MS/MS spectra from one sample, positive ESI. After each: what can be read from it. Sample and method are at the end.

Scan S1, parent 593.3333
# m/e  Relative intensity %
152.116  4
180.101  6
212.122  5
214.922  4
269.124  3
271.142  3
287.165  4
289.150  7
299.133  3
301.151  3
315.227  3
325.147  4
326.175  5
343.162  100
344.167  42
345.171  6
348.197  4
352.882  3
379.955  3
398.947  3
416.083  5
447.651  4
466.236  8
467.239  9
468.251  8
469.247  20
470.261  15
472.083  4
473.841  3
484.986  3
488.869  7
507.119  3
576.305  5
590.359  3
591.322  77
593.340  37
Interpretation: Ion formula probably C33H45N4O6+. Likely class: Tetrapyrroles and derivatives. Confidence 0.66. Observed at 184 s.
Structure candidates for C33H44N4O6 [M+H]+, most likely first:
- Urobilinogen, CCC1=C(C)C(Cc2[nH]c(Cc3[nH]c(CC4NC(=O)C(C)=C4CC)c(C)c3CCC(=O)O)c(CCC(=O)O)c2C)NC1=O 0.46
- other 0.54

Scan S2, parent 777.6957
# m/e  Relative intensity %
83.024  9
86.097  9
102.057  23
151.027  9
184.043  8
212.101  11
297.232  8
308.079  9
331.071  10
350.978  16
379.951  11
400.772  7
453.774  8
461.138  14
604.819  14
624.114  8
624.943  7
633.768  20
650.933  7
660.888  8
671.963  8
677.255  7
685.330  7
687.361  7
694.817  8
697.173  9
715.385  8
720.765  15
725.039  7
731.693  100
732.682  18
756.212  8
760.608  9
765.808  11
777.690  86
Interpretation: Ion formula probably C47H94NaO6+. A better scan would help confirm this. Observed at 203 s.

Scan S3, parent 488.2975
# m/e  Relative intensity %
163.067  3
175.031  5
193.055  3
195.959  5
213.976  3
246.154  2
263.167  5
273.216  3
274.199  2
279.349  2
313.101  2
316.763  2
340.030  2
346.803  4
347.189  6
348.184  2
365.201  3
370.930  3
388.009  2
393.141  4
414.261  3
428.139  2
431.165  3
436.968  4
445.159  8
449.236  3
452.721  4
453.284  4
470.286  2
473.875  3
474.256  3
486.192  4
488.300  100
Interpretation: Ion formula probably C26H43NNaO6+. A better scan would help confirm this. Observed at 205 s.

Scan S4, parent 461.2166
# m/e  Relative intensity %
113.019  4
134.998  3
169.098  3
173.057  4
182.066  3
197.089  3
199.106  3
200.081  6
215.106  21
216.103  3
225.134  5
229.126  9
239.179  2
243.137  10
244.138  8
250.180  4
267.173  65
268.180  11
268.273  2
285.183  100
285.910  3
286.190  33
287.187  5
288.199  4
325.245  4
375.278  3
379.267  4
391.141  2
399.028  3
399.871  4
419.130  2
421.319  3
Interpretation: Likely formula C25H32O8 ([M+H]+, ion C25H33O8+). Confidence 0.83. Observed at 217 s.

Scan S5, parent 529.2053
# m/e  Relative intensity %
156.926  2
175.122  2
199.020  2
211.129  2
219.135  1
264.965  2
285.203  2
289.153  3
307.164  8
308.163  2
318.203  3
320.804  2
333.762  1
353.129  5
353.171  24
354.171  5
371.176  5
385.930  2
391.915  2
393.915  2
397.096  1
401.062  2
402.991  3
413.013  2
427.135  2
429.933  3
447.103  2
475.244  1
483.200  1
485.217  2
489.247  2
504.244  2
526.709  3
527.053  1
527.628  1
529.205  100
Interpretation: Ion formula probably C26H34NaO10+. Confidence 0.53. Observed at 218 s.

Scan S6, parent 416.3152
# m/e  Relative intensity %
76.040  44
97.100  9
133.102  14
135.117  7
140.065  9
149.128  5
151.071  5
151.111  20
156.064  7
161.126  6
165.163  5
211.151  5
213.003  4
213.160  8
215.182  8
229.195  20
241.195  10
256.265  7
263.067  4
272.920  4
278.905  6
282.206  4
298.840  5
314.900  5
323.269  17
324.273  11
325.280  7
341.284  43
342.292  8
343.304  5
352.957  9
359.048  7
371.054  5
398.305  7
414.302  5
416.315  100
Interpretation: Ion formula probably C26H42NO3+. Likely class: Steroids and steroid derivatives. Confidence 0.87. Observed at 219 s.
Structure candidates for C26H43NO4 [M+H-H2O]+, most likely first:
- Glycolithocholic acid, CC(CCC(=O)NCC(=O)O)C1CCC2C3CCC4CC(O)CCC4(C)C3CCC12C 0.22
- other 0.78

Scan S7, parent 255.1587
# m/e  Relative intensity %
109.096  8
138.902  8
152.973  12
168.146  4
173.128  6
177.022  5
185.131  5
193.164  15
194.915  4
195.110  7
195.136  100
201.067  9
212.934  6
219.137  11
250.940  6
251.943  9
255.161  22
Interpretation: Ion formula probably C12H24NaO4+. A better scan would help confirm this. Confidence 0.80. Observed at 220 s.

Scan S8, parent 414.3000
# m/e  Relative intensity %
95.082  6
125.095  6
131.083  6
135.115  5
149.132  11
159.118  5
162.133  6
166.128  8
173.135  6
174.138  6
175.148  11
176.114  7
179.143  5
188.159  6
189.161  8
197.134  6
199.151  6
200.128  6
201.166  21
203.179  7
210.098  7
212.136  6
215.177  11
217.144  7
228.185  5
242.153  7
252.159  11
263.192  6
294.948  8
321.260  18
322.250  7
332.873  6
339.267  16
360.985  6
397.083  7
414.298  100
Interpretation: [M+H-2H2O]+ of C26H43NO5, probably Glycoursodeoxycholic acid, CC(CCC(=O)NCC(=O)O)C1CCC2C3C(O)CC4CC(O)CCC4(C)C3CCC12C. Likely class: Steroids and steroid derivatives. A better scan would help confirm this. Confidence 0.74. Observed at 224 s.
Structure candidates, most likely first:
- Glycoursodeoxycholic acid, CC(CCC(=O)NCC(=O)O)C1CCC2C3C(O)CC4CC(O)CCC4(C)C3CCC12C as [M+H-2H2O]+ 0.74
- Glycohyodeoxycholic acid, CC(CCC(=O)NCC(=O)O)C1CCC2C3CC(O)C4CC(O)CCC4(C)C3CCC12C as [M+H-2H2O]+ 0.04
- CC(CCC(=O)NCC(=O)O)C1CCC2C3CC=C4CC(O)CCC4(C)C3CCC12C as [M+H-H2O]+ 0.04
- glycodeoxycholic acid, CC(CCC(=O)NCC(=O)O)C1CCC2C3CCC4CC(O)CCC4(C)C3CC(O)C12C as [M+H-2H2O]+ 0.03
- other 0.15

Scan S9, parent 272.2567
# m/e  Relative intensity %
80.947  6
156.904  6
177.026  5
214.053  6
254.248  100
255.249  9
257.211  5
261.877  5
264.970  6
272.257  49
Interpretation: Ion formula C16H34NO2+; adduct and structure open. A better scan would help confirm this. Confidence 0.95. Observed at 226 s.
Structure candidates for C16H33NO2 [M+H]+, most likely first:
- 3-dehydrohexadecasphinganine, CCCCCCCCCCCCCC(=O)C(N)CO 0.14
- other 0.86

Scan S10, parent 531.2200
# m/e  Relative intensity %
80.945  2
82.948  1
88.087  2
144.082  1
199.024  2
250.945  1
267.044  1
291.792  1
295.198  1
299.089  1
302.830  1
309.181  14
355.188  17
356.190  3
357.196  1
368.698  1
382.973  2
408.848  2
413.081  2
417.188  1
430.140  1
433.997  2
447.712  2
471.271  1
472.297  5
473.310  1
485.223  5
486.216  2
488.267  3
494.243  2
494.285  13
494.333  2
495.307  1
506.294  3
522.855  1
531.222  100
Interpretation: Ion formula probably C26H36NaO10+. Observed at 228 s.

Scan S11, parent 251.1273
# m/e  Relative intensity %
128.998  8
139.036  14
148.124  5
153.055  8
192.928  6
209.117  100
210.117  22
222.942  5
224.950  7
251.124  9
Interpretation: Likely formula C14H18O4 ([M+H]+, ion C14H19O4+). A better scan would help confirm this. Confidence 0.90. Observed at 230 s.

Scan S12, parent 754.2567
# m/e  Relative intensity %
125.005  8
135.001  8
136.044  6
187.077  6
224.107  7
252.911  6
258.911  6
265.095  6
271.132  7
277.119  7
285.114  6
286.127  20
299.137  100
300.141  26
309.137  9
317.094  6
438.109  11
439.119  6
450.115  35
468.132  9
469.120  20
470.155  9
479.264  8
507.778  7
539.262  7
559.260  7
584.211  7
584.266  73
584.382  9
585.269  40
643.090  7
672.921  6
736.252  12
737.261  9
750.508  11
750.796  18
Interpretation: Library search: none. Ranked ion formulas (unconfirmed): C34H44NO18+ 0.33. Observed at 237 s.

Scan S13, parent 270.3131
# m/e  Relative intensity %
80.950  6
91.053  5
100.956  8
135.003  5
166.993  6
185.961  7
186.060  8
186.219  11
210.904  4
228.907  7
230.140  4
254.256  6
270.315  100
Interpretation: Ion formula probably C18H40N+. A better scan would help confirm this. Observed at 245 s.

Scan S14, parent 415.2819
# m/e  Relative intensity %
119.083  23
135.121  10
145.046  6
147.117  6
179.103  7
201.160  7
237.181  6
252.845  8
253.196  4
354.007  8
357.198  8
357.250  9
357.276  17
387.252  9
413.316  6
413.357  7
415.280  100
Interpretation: Ion formula probably C24H40NaO4+. A better scan would help confirm this. Confidence 0.70. Observed at 248 s.

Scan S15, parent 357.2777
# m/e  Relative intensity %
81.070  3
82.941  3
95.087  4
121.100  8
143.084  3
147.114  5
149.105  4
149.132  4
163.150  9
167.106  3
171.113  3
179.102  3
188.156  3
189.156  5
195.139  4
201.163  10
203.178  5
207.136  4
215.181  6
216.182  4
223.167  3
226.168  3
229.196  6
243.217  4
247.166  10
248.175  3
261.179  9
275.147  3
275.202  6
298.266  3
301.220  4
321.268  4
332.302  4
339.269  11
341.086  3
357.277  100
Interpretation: Ion formula probably C24H37O2+. Confidence 0.80. Observed at 249 s.

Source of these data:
Organism or sample type: Homo sapiens
Instrument: maXis
Preparation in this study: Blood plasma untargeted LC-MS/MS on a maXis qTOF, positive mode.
Time: 360 min after dosing
Clinical group: before antibiotics
Treatment: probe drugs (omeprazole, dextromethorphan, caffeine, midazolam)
Method: LC-MS/MS positive mode maXis
Material: blood plasma
Study: INN - Drug Metabolism Blood
